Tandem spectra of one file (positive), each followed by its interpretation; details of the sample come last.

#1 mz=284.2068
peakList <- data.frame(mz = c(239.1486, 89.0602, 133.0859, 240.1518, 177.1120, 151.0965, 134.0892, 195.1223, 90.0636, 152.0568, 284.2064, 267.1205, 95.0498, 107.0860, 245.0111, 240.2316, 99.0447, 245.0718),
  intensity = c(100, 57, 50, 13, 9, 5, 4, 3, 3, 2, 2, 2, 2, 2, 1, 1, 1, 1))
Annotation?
Tentatively 3,6,9,12,15-Pentaoxaheptadecan-1-ol, CCOCCOCCOCCOCCOCCO (C12H26O6, [M+NH4]+). Likely class: Organooxygen compounds. It comes off at 50 s.
Peak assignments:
- 89.0602: C4H9O2+ loss of C8H21NO4
- 133.0859: C6H13O3+ loss of C6H17NO3
- 151.0965: C6H15O4+ loss of C6H15NO2
- 239.1486: C10H23O6+ loss of C2H7N
- 284.2064: precursor
Chance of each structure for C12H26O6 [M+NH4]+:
- 3,6,9,12,15-Pentaoxaheptadecan-1-ol, CCOCCOCCOCCOCCOCCO 55%
- other 45%

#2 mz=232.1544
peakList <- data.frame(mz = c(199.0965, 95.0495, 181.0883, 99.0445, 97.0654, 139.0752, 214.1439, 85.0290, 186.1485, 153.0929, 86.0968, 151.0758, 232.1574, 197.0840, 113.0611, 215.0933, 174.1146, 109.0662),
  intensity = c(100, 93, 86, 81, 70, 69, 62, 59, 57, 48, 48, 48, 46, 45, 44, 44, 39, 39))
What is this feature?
Best ion formula, uncertain: C11H22NO4+. It comes off at 50 s.

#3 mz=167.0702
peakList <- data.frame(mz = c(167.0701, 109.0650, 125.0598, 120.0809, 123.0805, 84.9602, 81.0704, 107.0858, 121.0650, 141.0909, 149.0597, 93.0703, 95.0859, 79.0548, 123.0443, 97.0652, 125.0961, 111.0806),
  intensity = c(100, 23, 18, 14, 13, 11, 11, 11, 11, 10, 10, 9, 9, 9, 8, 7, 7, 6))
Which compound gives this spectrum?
Losses from the precursor: H2O to 149.0597, C2H2O to 125.0598, CH2O2 to 121.0650, C3H2O3 to 81.0704. Low-mass fragments fit 125.0598 C7H9O2+, 123.0443 C7H7O2+, 121.0650 C8H9O+, 111.0806 C7H11O+, 109.0650 C7H9O+, 107.0858 C8H11+, 97.0652 C6H9O+, 95.0859 C7H11+, 93.0703 C7H9+, 81.0704 C6H9+, 79.0548 C6H7+. It comes off at 50 s.

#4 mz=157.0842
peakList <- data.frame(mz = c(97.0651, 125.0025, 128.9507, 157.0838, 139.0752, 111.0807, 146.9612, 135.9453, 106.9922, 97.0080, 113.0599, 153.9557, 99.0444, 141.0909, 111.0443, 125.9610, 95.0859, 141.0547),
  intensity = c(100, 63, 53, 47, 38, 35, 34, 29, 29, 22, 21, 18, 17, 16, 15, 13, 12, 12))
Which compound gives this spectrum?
Best ion formula, uncertain: C6H14NaO3+. The call may need more than this one scan. Much of the strong signal is not assigned to this ion. It comes off at 51 s.

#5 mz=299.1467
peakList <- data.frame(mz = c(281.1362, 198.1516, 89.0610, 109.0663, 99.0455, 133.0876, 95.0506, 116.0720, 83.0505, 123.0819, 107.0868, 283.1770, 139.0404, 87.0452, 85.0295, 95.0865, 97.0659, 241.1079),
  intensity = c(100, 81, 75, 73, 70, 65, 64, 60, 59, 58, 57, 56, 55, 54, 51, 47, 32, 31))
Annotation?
Losses from the precursor: H2O to 281.1362. It comes off at 51 s.

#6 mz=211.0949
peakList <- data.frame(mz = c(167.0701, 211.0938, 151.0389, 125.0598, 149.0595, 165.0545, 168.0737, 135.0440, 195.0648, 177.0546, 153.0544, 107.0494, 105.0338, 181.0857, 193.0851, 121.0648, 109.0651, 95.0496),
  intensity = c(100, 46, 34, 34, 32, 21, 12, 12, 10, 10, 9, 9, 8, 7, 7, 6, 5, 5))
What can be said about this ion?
Best ion formula, uncertain: C9H16NaO4+. The call may need more than this one scan. It comes off at 51 s.

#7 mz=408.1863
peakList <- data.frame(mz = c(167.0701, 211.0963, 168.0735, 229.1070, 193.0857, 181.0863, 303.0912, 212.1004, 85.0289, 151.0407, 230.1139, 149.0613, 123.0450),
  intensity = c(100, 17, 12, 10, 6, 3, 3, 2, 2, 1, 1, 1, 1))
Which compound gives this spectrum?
Tentatively COc1cc(CC(O)CO)cc(OC)c1OC1OC(CO)C(O)C(O)C1O or a related isomer (C17H26O10, [M+NH4]+). It comes off at 51 s.
Peak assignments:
- 167.0701: C9H11O3+
- 193.0857: C11H13O3+
- 211.0963: C11H15O4+ loss of C6H15NO6
- 229.1070: C11H17O5+ loss of C6H13NO5
Chance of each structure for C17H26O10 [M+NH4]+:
- COc1cc(CC(O)CO)cc(OC)c1OC1OC(CO)C(O)C(O)C1O 53%
- Todatriol glucoside, COc1cc(CC(O)COC2OC(CO)C(O)C(O)C2O)cc(O)c1OC 10%
- COc1cc(CC(O)COC2OC(CO)C(O)C(O)C2O)cc(OC)c1O 6%
- other 31%

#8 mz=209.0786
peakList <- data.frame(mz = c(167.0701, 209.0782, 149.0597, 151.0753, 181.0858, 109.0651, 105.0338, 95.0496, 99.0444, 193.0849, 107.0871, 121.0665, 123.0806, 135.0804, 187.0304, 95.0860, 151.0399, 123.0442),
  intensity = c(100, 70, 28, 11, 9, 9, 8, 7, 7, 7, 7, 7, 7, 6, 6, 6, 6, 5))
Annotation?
Ion C9H14NaO4+, likely [M+Na]+ of C9H14O4; structure open. Another ion of the same compound would help confirm this. It comes off at 52 s.
Peak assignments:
- 95.0496: C6H7O+ loss of C3H7NaO3
- 95.0860: C7H11+ loss of C2H3NaO4
- 99.0444: C5H7O2+ loss of C4H7NaO2
- 105.0338: C7H5O+ loss of C2H9NaO3
- 109.0651: C7H9O+ loss of C2H5NaO3
- 123.0442: C7H7O2+ loss of C2H7NaO2
- 149.0597: C9H9O2+ loss of H5NaO2
- 151.0753: C9H11O2+ loss of H3NaO2
- 167.0701: C9H11O3+ loss of H3NaO
- 209.0782: precursor

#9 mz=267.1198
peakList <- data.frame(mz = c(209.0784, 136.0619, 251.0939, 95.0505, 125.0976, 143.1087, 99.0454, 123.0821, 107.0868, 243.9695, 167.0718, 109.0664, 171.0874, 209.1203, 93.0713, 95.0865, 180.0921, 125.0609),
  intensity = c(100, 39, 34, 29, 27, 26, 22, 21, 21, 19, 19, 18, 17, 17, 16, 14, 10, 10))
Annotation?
Low-mass fragments fit 171.0874 C6H11N4O2+, 136.0619 C5H6N5+. It comes off at 52 s.

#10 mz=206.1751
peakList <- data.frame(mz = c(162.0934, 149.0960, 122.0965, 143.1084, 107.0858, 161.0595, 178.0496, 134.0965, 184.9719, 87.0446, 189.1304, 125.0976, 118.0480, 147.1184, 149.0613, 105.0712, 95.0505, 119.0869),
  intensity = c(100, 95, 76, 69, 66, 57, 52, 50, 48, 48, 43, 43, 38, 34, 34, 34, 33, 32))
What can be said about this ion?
Best ion formula, uncertain: C10H24NO3+. Much of the strong signal is not assigned to this ion. It comes off at 53 s.

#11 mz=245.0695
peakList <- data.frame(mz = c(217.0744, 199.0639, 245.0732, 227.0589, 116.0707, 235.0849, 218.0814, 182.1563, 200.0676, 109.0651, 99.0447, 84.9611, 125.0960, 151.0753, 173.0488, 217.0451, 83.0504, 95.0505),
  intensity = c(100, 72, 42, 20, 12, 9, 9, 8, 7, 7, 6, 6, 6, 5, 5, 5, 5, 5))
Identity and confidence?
Reads as metal adduct ion. It comes off at 53 s.

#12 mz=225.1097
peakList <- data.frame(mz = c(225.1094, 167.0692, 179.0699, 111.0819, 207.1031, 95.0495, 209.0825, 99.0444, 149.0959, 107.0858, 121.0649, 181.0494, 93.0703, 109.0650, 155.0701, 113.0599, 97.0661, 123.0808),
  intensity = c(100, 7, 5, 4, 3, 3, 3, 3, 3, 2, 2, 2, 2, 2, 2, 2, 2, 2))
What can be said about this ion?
Best ion formula, uncertain: C10H18NaO4+. This scan alone may not settle the call. It comes off at 53 s.

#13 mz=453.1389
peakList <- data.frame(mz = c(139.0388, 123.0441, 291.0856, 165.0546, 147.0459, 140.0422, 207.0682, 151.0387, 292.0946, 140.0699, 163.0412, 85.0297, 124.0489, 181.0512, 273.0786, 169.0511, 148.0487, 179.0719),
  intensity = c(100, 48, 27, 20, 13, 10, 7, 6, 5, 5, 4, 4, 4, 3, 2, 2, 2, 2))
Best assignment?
Tentatively Catechin 7-O-glucopyranoside, OCC1OC(Oc2cc(O)c3c(c2)OC(c2ccc(O)c(O)c2)C(O)C3)C(O)C(O)C1O or a related isomer (C21H24O11, [M+H]+). Likely class: Flavonoids. It comes off at 53 s.
Peak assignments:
- 123.0441: C7H7O2+
- 139.0388: C7H7O3+
- 151.0387: C8H7O3+
- 165.0546: C9H9O3+
- 291.0856: C15H15O6+ loss of C6H10O5
Chance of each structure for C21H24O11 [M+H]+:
- Catechin 7-O-glucopyranoside, OCC1OC(Oc2cc(O)c3c(c2)OC(c2ccc(O)c(O)c2)C(O)C3)C(O)C(O)C1O 50%
- Catechin-5-O-glucoside, OCC1OC(Oc2cc(O)cc3c2CC(O)C(c2ccc(O)c(O)c2)O3)C(O)C(O)C1O 17%
- Catechin 4'-O-glucopyranoside, OCC1OC(Oc2ccc(C3Oc4cc(O)cc(O)c4CC3O)cc2O)C(O)C(O)C1O 7%
- Catechin 3'-glucoside, OCC1OC(Oc2cc(C3Oc4cc(O)cc(O)c4CC3O)ccc2O)C(O)C(O)C1O 5%
- other 21%

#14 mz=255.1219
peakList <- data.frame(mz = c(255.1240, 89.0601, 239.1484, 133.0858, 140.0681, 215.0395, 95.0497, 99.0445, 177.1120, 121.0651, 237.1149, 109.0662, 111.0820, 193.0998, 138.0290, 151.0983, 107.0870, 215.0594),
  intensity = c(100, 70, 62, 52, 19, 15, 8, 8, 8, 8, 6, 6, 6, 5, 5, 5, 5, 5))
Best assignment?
Low-mass fragments fit 133.0858 C6H13O3+, 121.0651 C8H9O+, 99.0445 C5H7O2+, 95.0497 C6H7O+, 89.0601 C4H9O2+. It comes off at 54 s.

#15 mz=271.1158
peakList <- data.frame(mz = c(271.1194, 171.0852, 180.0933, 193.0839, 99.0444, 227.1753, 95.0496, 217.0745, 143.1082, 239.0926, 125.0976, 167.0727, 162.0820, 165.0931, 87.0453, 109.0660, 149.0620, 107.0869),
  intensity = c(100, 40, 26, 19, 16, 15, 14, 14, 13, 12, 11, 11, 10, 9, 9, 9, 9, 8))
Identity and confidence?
Reads as inorganic or metal-containing ion. This scan alone may not settle the call. It comes off at 55 s.

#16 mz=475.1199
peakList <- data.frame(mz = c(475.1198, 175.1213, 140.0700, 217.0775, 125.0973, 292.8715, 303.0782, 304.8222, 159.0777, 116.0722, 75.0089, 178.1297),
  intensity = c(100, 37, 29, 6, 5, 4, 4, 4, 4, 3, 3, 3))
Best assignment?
Ion formula C21H24NaO11+; adduct and structure open. Another ion of the same compound would help confirm this. It comes off at 55 s.

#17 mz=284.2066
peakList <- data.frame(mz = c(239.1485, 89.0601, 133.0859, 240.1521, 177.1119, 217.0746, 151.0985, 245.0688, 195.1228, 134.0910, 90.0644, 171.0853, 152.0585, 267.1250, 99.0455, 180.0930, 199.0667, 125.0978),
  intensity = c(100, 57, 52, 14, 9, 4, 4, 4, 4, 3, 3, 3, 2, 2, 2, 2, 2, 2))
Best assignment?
Tentatively 3,6,9,12,15-Pentaoxaheptadecan-1-ol, CCOCCOCCOCCOCCOCCO (C12H26O6, [M+NH4]+). Likely class: Organooxygen compounds. It comes off at 56 s.
Peak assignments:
- 89.0601: C4H9O2+ loss of C8H21NO4
- 133.0859: C6H13O3+ loss of C6H17NO3
- 195.1228: C8H19O5+ loss of C4H11NO
- 239.1485: C10H23O6+ loss of C2H7N
Chance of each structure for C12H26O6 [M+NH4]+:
- 3,6,9,12,15-Pentaoxaheptadecan-1-ol, CCOCCOCCOCCOCCOCCO 54%
- other 46%

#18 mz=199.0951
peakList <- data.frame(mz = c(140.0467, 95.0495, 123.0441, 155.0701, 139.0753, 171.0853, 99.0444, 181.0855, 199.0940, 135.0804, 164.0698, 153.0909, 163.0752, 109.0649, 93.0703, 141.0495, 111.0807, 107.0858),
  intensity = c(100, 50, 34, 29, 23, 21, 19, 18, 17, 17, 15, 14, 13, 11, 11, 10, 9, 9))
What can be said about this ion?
Ion C10H15O4+, likely [M+H]+ of C10H14O4; structure open. This scan alone may not settle the call. It comes off at 56 s.
Peak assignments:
- 93.0703: C7H9+ loss of C3H6O4
- 95.0495: C6H7O+ loss of C4H8O3
- 99.0444: C5H7O2+ loss of C5H8O2
- 107.0858: C8H11+ loss of C2H4O4
- 109.0649: C7H9O+ loss of C3H6O3
- 111.0807: C7H11O+ loss of C3H4O3
- 123.0441: C7H7O2+ loss of C3H8O2
- 139.0753: C8H11O2+ loss of C2H4O2
- 140.0467: C7H8O3+•
- 153.0909: C9H13O2+ loss of CH2O2
- 155.0701: C8H11O3+ loss of C2H4O
- 163.0752: C10H11O2+ loss of 2 H2O
- 181.0855: C10H13O3+ loss of H2O

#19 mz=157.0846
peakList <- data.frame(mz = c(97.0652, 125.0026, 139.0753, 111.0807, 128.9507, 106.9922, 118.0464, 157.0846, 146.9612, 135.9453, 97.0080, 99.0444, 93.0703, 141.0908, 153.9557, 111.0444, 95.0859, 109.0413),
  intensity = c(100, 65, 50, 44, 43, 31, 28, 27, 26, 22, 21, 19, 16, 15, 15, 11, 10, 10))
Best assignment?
Losses from the precursor: H2O to 139.0753. Low-mass fragments fit 111.0807 C7H11O+, 111.0444 C6H7O2+, 99.0444 C5H7O2+, 97.0652 C6H9O+, 95.0859 C7H11+, 93.0703 C7H9+. It comes off at 57 s.

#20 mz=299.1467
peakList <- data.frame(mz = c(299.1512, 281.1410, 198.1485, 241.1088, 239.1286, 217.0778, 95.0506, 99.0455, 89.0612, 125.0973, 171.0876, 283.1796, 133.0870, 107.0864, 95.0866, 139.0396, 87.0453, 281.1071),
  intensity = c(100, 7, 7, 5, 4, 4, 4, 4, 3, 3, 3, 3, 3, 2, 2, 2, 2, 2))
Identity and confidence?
Low-mass fragments fit 171.0876 C6H11N4O2+. It comes off at 57 s.

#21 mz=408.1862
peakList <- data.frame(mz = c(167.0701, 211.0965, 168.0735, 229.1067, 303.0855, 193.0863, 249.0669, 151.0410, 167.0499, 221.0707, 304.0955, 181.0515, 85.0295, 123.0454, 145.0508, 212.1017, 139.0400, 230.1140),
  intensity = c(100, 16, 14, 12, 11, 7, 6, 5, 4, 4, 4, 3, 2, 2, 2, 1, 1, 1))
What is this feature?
Tentatively COc1cc(CC(O)CO)cc(OC)c1OC1OC(CO)C(O)C(O)C1O or a related isomer (C17H26O10, [M+NH4]+). It comes off at 58 s.
Peak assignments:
- 167.0701: C9H11O3+
- 193.0863: C11H13O3+
- 211.0965: C11H15O4+ loss of C6H15NO6
- 229.1067: C11H17O5+ loss of C6H13NO5
Chance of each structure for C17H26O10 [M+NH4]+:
- COc1cc(CC(O)CO)cc(OC)c1OC1OC(CO)C(O)C(O)C1O 51%
- Todatriol glucoside, COc1cc(CC(O)COC2OC(CO)C(O)C(O)C2O)cc(O)c1OC 10%
- COc1cc(CC(O)COC2OC(CO)C(O)C(O)C2O)cc(OC)c1O 6%
- other 33%

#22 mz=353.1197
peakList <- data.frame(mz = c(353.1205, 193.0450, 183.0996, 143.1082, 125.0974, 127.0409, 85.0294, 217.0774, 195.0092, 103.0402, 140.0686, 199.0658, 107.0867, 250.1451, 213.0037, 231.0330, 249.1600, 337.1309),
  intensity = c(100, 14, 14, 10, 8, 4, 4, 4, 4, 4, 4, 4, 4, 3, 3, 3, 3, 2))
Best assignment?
Best ion formula, uncertain: C15H22NaO8+. This scan alone may not settle the call. It comes off at 58 s.

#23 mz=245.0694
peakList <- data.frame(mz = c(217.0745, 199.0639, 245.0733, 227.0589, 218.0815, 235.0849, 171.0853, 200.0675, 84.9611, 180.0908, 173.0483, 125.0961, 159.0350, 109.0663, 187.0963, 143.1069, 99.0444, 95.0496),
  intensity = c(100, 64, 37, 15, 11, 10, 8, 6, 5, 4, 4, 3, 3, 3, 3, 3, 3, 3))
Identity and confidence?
Reads as metal adduct ion. It comes off at 58 s.

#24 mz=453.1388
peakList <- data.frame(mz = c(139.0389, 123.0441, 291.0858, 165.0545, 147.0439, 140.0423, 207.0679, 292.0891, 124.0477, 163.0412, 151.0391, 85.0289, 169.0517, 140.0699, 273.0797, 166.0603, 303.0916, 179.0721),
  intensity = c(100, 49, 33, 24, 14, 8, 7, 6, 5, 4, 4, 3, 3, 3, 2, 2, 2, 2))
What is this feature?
Tentatively Catechin 7-O-glucopyranoside, OCC1OC(Oc2cc(O)c3c(c2)OC(c2ccc(O)c(O)c2)C(O)C3)C(O)C(O)C1O or a related isomer (C21H24O11, [M+H]+). It comes off at 59 s.
Peak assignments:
- 123.0441: C7H7O2+
- 139.0389: C7H7O3+
- 147.0439: C9H7O2+
- 165.0545: C9H9O3+
- 291.0858: C15H15O6+ loss of C6H10O5
Chance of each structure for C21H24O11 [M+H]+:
- Catechin 7-O-glucopyranoside, OCC1OC(Oc2cc(O)c3c(c2)OC(c2ccc(O)c(O)c2)C(O)C3)C(O)C(O)C1O 50%
- Catechin-5-O-glucoside, OCC1OC(Oc2cc(O)cc3c2CC(O)C(c2ccc(O)c(O)c2)O3)C(O)C(O)C1O 17%
- Catechin 4'-O-glucopyranoside, OCC1OC(Oc2ccc(C3Oc4cc(O)cc(O)c4CC3O)cc2O)C(O)C(O)C1O 7%
- Catechin 3'-glucoside, OCC1OC(Oc2cc(C3Oc4cc(O)cc(O)c4CC3O)ccc2O)C(O)C(O)C1O 5%
- other 21%

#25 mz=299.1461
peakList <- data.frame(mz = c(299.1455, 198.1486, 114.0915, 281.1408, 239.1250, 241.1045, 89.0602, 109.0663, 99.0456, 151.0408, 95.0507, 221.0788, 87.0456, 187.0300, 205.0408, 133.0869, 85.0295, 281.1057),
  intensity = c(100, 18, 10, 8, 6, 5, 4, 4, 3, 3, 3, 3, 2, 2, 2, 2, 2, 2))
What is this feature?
Best ion formula, uncertain: C13H24NaO6+. This scan alone may not settle the call. It comes off at 63 s.

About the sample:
Source given for the study: drinking fountain
Acquired on: Q Exactive
Preparation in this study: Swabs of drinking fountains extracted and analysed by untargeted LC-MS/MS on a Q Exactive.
Material: drinking fountain swab
Setting: public drinking fountain
Title: Wide MS Course Human Habitat Group 5
